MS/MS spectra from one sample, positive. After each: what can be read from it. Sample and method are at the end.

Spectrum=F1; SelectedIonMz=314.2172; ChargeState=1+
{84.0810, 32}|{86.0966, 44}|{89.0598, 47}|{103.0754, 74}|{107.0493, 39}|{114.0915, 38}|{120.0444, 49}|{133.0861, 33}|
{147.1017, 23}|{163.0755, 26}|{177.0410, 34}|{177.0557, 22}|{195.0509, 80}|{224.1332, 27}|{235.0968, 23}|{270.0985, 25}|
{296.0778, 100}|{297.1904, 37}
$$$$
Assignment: The ion is C13H32NO7+. A better scan would help confirm this. RT 3.7 min.

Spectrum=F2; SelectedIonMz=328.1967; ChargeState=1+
{89.0598, 26} [C4H9O2+ (*CCOCCO)]|{117.0547, 100} [C5H9O3+]|{133.0860, 15} [C6H13O3+ (*CCOCCOCCO)]|{161.0810, 8} [C7H13O4+]|{177.1124, 6} [C8H17O4+ (*CCOCCOCCOCCO)]|{311.1702, 17} [C13H27O8+ loss of NH3]
$$$$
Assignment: [M+NH4]+ of C13H26O8, probably COC(=O)COCCOCCOCCOCCOCCO. Likely class: Carboxylic acids and derivatives. Confidence 0.72. RT 3.8 min.
Structure candidates for C13H26O8 [M+NH4]+, most likely first: COC(=O)COCCOCCOCCOCCOCCO (72%); not listed (28%)

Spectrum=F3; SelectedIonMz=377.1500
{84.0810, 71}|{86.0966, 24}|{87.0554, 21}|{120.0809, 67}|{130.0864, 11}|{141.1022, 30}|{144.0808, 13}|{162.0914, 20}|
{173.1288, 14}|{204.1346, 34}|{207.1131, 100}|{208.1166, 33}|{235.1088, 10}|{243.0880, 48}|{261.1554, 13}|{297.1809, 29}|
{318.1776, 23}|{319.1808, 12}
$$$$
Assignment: Small ions: 173.1288 C8H17N2O2+, 144.0808 C10H10N+, 141.1022 C7H13N2O+, 130.0864 C6H12NO2+, 120.0809 C8H10N+, 87.0554 C3H7N2O+, 86.0966 C5H12N+, 84.0810 C5H10N+. Often a marker: 120.0809 (phenylalanine immonium), 86.0966 (leucine or isoleucine immonium), 84.0810 (lysine or pipecolate immonium); isomers are possible. RT 3.7 min.

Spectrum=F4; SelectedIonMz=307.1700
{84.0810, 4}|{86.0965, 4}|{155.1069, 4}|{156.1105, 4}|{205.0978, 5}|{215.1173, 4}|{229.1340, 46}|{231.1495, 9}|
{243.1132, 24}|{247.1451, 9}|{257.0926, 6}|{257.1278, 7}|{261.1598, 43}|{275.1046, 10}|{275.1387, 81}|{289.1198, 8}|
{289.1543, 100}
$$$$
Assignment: Reads as calcium adduct ion (CaC15H27N2O2+). Confidence 0.51. RT 3.9 min.

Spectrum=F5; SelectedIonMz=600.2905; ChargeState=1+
{87.0442, 9} [C4H7O2+]|{89.0599, 100} [C4H9O2+]|{131.0704, 5} [C6H11O3+]|{133.0861, 80} [C6H13O3+]|{177.1124, 25} [C8H17O4+]|{221.1389, 7} [C10H21O5+]|{503.3068, 55} [C22H47O12+ loss of H3NO3S]|{520.3336, 16}
$$$$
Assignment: [M+NH4]+ of C22H46O15S; best candidate, uncertain: O=S(=O)(O)OCCOCCOCCOCCOCCOCCOCCOCCOCCOCCOCCO. Confidence 0.67. RT 3.9 min.
Structure candidates for C22H46O15S [M+NH4]+, most likely first: O=S(=O)(O)OCCOCCOCCOCCOCCOCCOCCOCCOCCOCCOCCO (67%); not listed (33%)

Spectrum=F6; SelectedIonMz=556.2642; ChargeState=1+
{87.0442, 7} [C4H7O2+]|{89.0598, 100} [C4H9O2+]|{133.0860, 75} [C6H13O3+]|{177.1123, 23} [C8H17O4+]|{221.1387, 4} [C10H21O5+]|{459.2805, 54} [C20H43O11+ loss of H3NO3S]|{476.3070, 12}
$$$$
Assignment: [M+NH4]+ of C20H42O14S; best candidate, uncertain: O=S(=O)(O)OCCOCCOCCOCCOCCOCCOCCOCCOCCOCCO. Likely class: Organic sulfuric acids and derivatives. Confidence 0.65. RT 3.7 min.
Structure candidates for C20H42O14S [M+NH4]+, most likely first: O=S(=O)(O)OCCOCCOCCOCCOCCOCCOCCOCCOCCOCCO (65%); not listed (35%)

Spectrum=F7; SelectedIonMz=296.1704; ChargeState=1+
{84.0810, 10}|{86.0966, 11}|{99.0442, 15} [C5H7O2+]|{107.0493, 26} [C7H7O+]|{117.0548, 26} [C5H9O3+]|{127.0390, 25} [C6H7O3+]|{129.0549, 10} [C6H9O3+]|{155.0341, 52} [C7H7O4+]|
{162.0550, 29} [C9H8NO2+]|{164.1161, 6}|{190.0501, 100}|{236.0907, 6}|{236.1648, 7}|{246.1323, 18}|{264.1203, 18}|{264.1431, 30}|
{278.1029, 11}|{278.1387, 8}
$$$$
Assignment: Tentative composition C12H26NO7+. A better scan would help confirm this. Confidence 0.89. RT 4.0 min.

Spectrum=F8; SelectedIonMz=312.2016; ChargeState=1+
{87.0442, 22} [C4H7O2+]|{107.0493, 100} [C7H7O+]|{117.0548, 40} [C5H9O3+]|{136.0218, 59}|{175.0968, 6}|{203.0911, 5}
$$$$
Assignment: Likely formula C13H26O7 ([M+NH4]+, ion C13H30NO7+). A better scan would help confirm this. Confidence 0.85. RT 4.0 min.

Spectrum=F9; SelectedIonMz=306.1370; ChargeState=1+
{79.0545, 7} [C6H7+]|{81.0701, 27} [C6H9+]|{91.0543, 4} [C7H7+]|{93.0700, 13} [C7H9+]|{95.0856, 36} [C7H11+]|{107.0856, 11} [C8H11+]|{109.0649, 5} [C7H9O+]|{122.0271, 7} [C3H8NO2S+]|
{123.0805, 63} [C8H11O+]|{125.0962, 4} [C8H13O+]|{135.0805, 13} [C9H11O+]|{153.0912, 11} [C9H13O2+]|{155.1068, 100} [C9H15O2+]
$$$$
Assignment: Tentative composition C13H24NO5S+. Confidence 0.84. RT 3.8 min.

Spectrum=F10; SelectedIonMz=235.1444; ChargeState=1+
{101.0234, 4}|{143.0341, 24}|{162.0551, 6} [C9H8NO2+ loss of C4H11N]|{163.0586, 14}|{175.1234, 5} [C11H15N2+ loss of C2H4O2]|{203.1180, 100} [C12H15N2O+ loss of CH4O]|{235.1441, 40} [C13H19N2O2+ (precursor)]
$$$$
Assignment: Tentative composition C13H19N2O2+. Confidence 0.55. RT 3.6 min.

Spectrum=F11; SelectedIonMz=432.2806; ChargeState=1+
{87.0442, 6} [C4H7O2+]|{89.0598, 100} [C4H9O2+ (*CCOCCO)]|{133.0861, 67} [C6H13O3+ (*CCOCCOCCO)]|{177.1124, 19} [C8H17O4+ (*CCOCCOCCOCCO)]|{415.2541, 17} [C18H39O10+ loss of NH3]
$$$$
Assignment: [M+NH4]+ of C18H38O10, probably Nonaethylene glycol, OCCOCCOCCOCCOCCOCCOCCOCCOCCO. Likely class: Organooxygen compounds. Confidence 0.88. RT 3.8 min.
Structure candidates for C18H38O10 [M+NH4]+, most likely first: Nonaethylene glycol, OCCOCCOCCOCCOCCOCCOCCOCCOCCO (88%); not listed (12%)

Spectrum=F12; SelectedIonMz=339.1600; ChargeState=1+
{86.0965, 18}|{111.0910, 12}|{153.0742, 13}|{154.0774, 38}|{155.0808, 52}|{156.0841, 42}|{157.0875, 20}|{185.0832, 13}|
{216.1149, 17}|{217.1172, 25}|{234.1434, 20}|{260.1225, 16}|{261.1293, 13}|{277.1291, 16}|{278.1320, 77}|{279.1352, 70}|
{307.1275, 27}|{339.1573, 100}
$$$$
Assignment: Small ions: 86.0965 C5H12N+. Often a marker: 86.0965 (leucine or isoleucine immonium); isomers are possible. RT 3.9 min.

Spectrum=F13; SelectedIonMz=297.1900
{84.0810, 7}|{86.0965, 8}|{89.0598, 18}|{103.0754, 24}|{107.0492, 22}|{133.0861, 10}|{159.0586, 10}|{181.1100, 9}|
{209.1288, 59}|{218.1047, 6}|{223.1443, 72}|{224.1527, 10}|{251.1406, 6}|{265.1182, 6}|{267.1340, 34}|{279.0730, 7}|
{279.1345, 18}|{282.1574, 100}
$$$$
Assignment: Small ions: 133.0861 C6H13O3+, 107.0492 C7H7O+, 103.0754 C5H11O2+, 89.0598 C4H9O2+, 86.0965 C5H12N+, 84.0810 C5H10N+. Often a marker: 89.0598 (polyethylene glycol unit); isomers are possible. RT 3.6 min.

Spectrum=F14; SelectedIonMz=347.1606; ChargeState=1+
{241.0973, 19} [C14H13N2O2+]|{242.1050, 6}|{255.1129, 4} [C15H15N2O2+ loss of C3H8O3]|{283.1077, 6} [C16H15N2O3+ loss of C2H8O2]|{287.1388, 5} [C16H19N2O3+ loss of C2H4O2]|{315.1336, 100} [C17H19N2O4+ loss of CH4O]|{347.1608, 28} [C18H23N2O5+ (precursor)]
$$$$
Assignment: Tentatively COc1cc(-c2nc3c(n2O)C(=O)CC(C)(C)C3)cc(OC)c1OC or a related isomer (C18H22N2O5, [M+H]+). Confidence 0.52. RT 3.7 min.

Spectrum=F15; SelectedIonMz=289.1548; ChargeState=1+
{86.0966, 5} [C5H12N+]|{176.0919, 6}|{229.1342, 10} [C14H17N2O+ loss of C2H4O2]|{257.1286, 100} [C15H17N2O2+ loss of CH4O]|{271.1078, 43}|{289.1551, 30} [C16H21N2O3+ (precursor)]
$$$$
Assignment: [M+H]+ of C16H20N2O3; best candidate, uncertain: COC(=O)c1ccc(C)cc1C1=NC(C)(C(C)C)C(=O)N1. Confidence 0.61. RT 3.7 min.
Structure candidates for C16H20N2O3 [M+H]+, most likely first: COC(=O)c1ccc(C)cc1C1=NC(C)(C(C)C)C(=O)N1 (61%); Imazamethabenz methyl (meta), COC(=O)c1cc(C)ccc1C1=NC(C)(C(C)C)C(=O)N1 (16%); Rollipyrrole, C=CC1=C(C)C(=O)NC1(C=C1NC(=O)C(CC)=C1C)OC (6%); CCC1=C(C)C(=O)NC1=Cc1[nH]c(C)c(C(=O)OC)c1C (4%); not listed (13%)

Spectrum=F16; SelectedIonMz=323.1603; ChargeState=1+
{86.0966, 35} [C5H12N+]|{107.0494, 21} [C7H7O+]|{114.0551, 40} [C5H8NO2+]|{121.0650, 25} [C8H9O+]|{122.0096, 20} [C2H4NO5+]|{132.0658, 18} [C5H10NO3+]|{140.0710, 18} [C7H10NO2+]|{144.0661, 25} [C6H10NO3+]|
{145.1012, 21} [C11H13+]|{185.1324, 17} [C14H17+]|{227.1428, 23}|{245.1532, 37}|{255.1380, 27}|{273.1228, 35} [C15H17N2O3+ loss of CH6O2]|{273.1492, 57}|{291.1328, 71}|
{305.1473, 26}|{323.1599, 100} [C16H23N2O5+ (precursor)]
$$$$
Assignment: Tentative composition C16H23N2O5+. Confidence 0.76. RT 4.0 min.

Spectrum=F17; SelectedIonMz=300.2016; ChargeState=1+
{87.0442, 100} [C4H7O2+]|{131.0704, 18} [C6H11O3+]|{219.1231, 26} [C10H19O5+ loss of C2H11NO2]|{237.1334, 9} [C10H21O6+ loss of C2H9NO]
$$$$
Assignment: [M+NH4]+ of C12H26O7; best candidate, uncertain: Hexaethylene glycol, OCCOCCOCCOCCOCCOCCO. Confidence 0.61. RT 3.7 min.
Structure candidates for C12H26O7 [M+NH4]+, most likely first: Hexaethylene glycol, OCCOCCOCCOCCOCCOCCO (61%); not listed (39%)

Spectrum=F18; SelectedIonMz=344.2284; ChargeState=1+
{84.0809, 5}|{86.0966, 6}|{87.0442, 100} [C4H7O2+]|{89.0598, 4} [C4H9O2+]|{107.0492, 6} [C7H7O+]|{117.0547, 7} [C5H9O3+]|{131.0703, 6} [C6H11O3+]|{175.0967, 32} [C8H15O4+]|
{245.0480, 16}|{263.1496, 8} [C12H23O6+ loss of C2H11NO2]
$$$$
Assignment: [M+NH4]+ of C14H30O8; best candidate, uncertain: heptaethylene glycol, OCCOCCOCCOCCOCCOCCOCCO. Confidence 0.66. RT 4.0 min.
Structure candidates for C14H30O8 [M+NH4]+, most likely first: heptaethylene glycol, OCCOCCOCCOCCOCCOCCOCCO (66%); not listed (34%)

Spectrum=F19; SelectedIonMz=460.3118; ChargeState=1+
{84.0810, 5}|{86.0966, 8}|{87.0442, 6} [C4H7O2+]|{89.0598, 100} [C4H9O2+]|{133.0860, 99} [C6H13O3+]|{177.1131, 33} [C8H17O4+]|{178.1103, 22}|{179.1177, 10}|
{189.1026, 7}|{221.1385, 7} [C10H21O5+]|{316.1659, 20}|{327.2006, 5} [C14H31O8+]|{371.2284, 4} [C16H35O9+ loss of C4H11NO]|{415.2541, 45} [C18H39O10+ loss of C2H7N]|{460.3076, 14} [C20H46NO10+ (precursor)]
$$$$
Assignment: [M+NH4]+ of C20H42O10; best candidate, uncertain: PEG-10EO, CCOCCOCCOCCOCCOCCOCCOCCOCCOCCO. Likely class: Organooxygen compounds. Confidence 0.52. RT 3.8 min.
Structure candidates for C20H42O10 [M+NH4]+, most likely first: PEG-10EO, CCOCCOCCOCCOCCOCCOCCOCCOCCOCCO (52%); not listed (48%)

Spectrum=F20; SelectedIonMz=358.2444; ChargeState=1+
{84.0809, 5}|{86.0966, 10}|{87.0443, 7} [C4H7O2+]|{89.0599, 71} [C4H9O2+]|{103.0755, 100} [C5H11O2+ (*CCOCCOC)]|{107.0494, 8} [C7H7O+]|{117.0548, 5} [C5H9O3+]|{129.1022, 5}|
{133.0861, 57} [C6H13O3+]|{147.1018, 40} [C7H15O3+ (*CCOCCOCCOC)]|{177.1125, 16} [C8H17O4+]|{182.1180, 14} [C10H16NO2+]|{295.1179, 5}|{308.1132, 5}|{309.1788, 5}|{323.1129, 8}|
{341.1225, 5}|{341.2174, 40} [C15H33O8+ loss of NH3]
$$$$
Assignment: [M+NH4]+ of C15H32O8, probably COCCOCCOCCOCCOCCOCCOCCO. Likely class: Organooxygen compounds. Confidence 0.73. RT 4.0 min.
Structure candidates for C15H32O8 [M+NH4]+, most likely first: COCCOCCOCCOCCOCCOCCOCCO (73%); not listed (27%)

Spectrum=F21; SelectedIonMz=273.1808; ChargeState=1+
{96.0808, 6} [C6H10N+]|{111.0441, 11} [C6H7O2+]|{114.0914, 100} [C6H12NO+]|{115.0753, 11} [C6H11O2+]|{131.1179, 5} [C6H15N2O+]|{206.1177, 4} [C12H16NO2+ loss of CH9NO2]|{224.1283, 7} [C12H18NO3+ loss of CH7NO]|{241.1548, 20} [C12H21N2O3+ loss of CH4O]|
{273.1810, 24} [C13H25N2O4+ (precursor)]
$$$$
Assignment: Likely formula C13H24N2O4 ([M+H]+, ion C13H25N2O4+). Likely class: Fatty Acyls. Confidence 0.99. RT 3.8 min.
Structure candidates for C13H24N2O4 [M+H]+, most likely first: NC(=O)CCCCCNC(=O)CCCCCC(=O)O (in silico) (7%); COC(=O)CCCCC(=O)NCCCCCC(N)=O (in silico) (5%); not listed (88%)

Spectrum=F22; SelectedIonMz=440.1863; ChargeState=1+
{122.0272, 5} [C3H8NO2S+]|{122.0602, 26} [C7H8NO+]|{124.0759, 29} [C7H10NO+]|{136.0759, 61} [C8H10NO+]|{138.0915, 29} [C8H12NO+]|{150.0552, 80} [C8H8NO2+]|{152.0708, 59} [C8H10NO2+]|{164.0708, 100} [C9H10NO2+]|
{182.0814, 19} [C9H12NO3+]|{184.0971, 24} [C9H14NO3+]|{196.0971, 37} [C10H14NO3+]|{245.0957, 6}|{287.1391, 67} [C16H19N2O3+]|{319.1655, 61} [C17H23N2O4+]|{440.1829, 18} [C20H30N3O6S+ (precursor)]
$$$$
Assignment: Likely formula C20H29N3O6S ([M+H]+, ion C20H30N3O6S+). Confidence 0.87. RT 3.9 min.

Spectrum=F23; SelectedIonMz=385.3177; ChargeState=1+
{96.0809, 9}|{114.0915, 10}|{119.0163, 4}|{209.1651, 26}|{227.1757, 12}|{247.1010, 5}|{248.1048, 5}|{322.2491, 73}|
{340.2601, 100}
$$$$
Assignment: Mass differences fit C2H7N to 340.2601. Formula candidates: C20H41N4O3+ (72% of fragment height). If right, neutral C20H40N4O3, [M+H]+. Assuming C20H41N4O3+: assigned ions: 340.2601 C18H34N3O3+, 322.2491 C18H32N3O2+, 227.1757 C12H23N2O2+, 209.1651 C12H21N2O+, 114.0915 C6H12NO+, 96.0809 C6H10N+. RT 3.7 min.

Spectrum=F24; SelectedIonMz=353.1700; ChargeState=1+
{86.0966, 17} [C5H12N+]|{107.0493, 34} [C7H7O+]|{127.0755, 10} [C7H11O2+]|{138.0549, 12} [C7H8NO2+]|{152.0709, 31} [C8H10NO2+]|{164.0708, 39} [C9H10NO2+]|{170.0813, 11} [C8H12NO3+]|{183.1132, 26} [C9H15N2O2+]|
{196.0972, 12} [C10H14NO3+]|{198.0763, 100} [C9H12NO4+]|{229.1187, 37} [C10H17N2O4+]|{303.1351, 14} [C16H19N2O4+ loss of CH6O2]|{311.1236, 12} [C14H19N2O6+ loss of C3H6]|{317.1484, 10}|{321.1462, 20} [C16H21N2O5+ loss of CH4O]|{335.1240, 18}|
{335.1591, 20}|{353.1732, 65} [C17H25N2O6+ (precursor)]
$$$$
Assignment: Tentative composition C17H25N2O6+. A better scan would help confirm this. Confidence 0.78. RT 3.6 min.

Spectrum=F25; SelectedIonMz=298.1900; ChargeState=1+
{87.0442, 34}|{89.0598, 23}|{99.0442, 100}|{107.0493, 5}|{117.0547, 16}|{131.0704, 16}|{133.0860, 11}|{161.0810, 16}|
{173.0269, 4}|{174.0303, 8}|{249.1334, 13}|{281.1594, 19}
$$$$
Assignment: Small ions: 133.0860 C6H13O3+, 107.0493 C7H7O+, 89.0598 C4H9O2+, 87.0442 C4H7O2+. Often a marker: 89.0598 (polyethylene glycol unit); isomers are possible. RT 3.8 min.

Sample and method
Source given for the study: environmental samples
Instrument: Q Exactive
Sample: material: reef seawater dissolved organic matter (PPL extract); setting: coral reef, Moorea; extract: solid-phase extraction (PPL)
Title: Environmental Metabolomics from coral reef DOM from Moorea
